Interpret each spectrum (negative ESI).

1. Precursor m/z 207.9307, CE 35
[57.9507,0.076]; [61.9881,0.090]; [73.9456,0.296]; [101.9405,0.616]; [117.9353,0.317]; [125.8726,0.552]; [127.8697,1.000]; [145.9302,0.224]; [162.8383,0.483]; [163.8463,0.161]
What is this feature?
Reads as inorganic or metal-containing ion. Eluted at 307 s.

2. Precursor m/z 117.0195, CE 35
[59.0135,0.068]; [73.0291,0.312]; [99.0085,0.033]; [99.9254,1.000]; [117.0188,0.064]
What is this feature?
Likely formula C4H6O4 ([M-H]-, ion C4H5O4-). The spectrum may be mixed. Eluted at 307 s.

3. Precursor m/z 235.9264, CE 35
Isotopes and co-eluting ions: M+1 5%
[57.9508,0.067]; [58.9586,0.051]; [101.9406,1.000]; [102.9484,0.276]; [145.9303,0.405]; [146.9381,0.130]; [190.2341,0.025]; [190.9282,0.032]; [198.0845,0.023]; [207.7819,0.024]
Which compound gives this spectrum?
Reads as inorganic or metal-containing ion. Eluted at 307 s.

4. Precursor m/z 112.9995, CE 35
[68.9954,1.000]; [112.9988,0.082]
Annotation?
Ion formula C3HN2O3-; adduct and structure open. Much of the strong signal is not assigned to this ion. The spectrum may be mixed. Eluted at 308 s.

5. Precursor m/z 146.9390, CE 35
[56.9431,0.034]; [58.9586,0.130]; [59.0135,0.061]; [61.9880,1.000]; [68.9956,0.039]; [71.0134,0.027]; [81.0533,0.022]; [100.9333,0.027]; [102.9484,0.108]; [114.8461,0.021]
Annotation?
Unassigned. The spectrum may be mixed. Eluted at 308 s.

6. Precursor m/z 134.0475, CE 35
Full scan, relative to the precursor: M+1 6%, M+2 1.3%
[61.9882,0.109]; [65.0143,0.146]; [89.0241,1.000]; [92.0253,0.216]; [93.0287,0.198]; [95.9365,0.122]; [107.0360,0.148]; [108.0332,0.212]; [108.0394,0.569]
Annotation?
Ion formula C5H4N5-; adduct and structure open. Much of the strong signal is not assigned to this ion. Eluted at 308 s.

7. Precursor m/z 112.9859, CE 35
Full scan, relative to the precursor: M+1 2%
[68.9954,1.000] CF3- (CO2 lost); [69.0342,0.027]; [112.9851,0.031] C2F3O2- (precursor)
What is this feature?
Tentatively Trifluoroacetic acid, O=C(O)C(F)(F)F (C2HF3O2, [M-H]-). Class: Carboxylic acids and derivatives. This scan alone may not settle the call. Eluted at 308 s.
Structure candidates for C2HF3O2 [M-H]-, most likely first: Trifluoroacetic acid, O=C(O)C(F)(F)F: 0.52; 2,2-difluoro-2-hydroxyacetyl fluoride, O=C(F)C(O)(F)F: 0.10; difluoromethyl carbonofluoridate, O=C(F)OC(F)F: 0.05; other: 0.33

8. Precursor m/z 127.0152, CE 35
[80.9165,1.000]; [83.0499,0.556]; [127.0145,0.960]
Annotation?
Likely formula C4H4N2O3 ([M-H]-, ion C4H3N2O3-). The spectrum may be mixed. Eluted at 308 s.

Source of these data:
Sample origin: Homo sapiens
Mass spectrometer: Thermo Orbitrap Fusion Lumos Tribrid
Method: reversed-phase negative mode
Clinical group: leukemia
Material: pre-infusion CD19 CAR-T cells
Sample: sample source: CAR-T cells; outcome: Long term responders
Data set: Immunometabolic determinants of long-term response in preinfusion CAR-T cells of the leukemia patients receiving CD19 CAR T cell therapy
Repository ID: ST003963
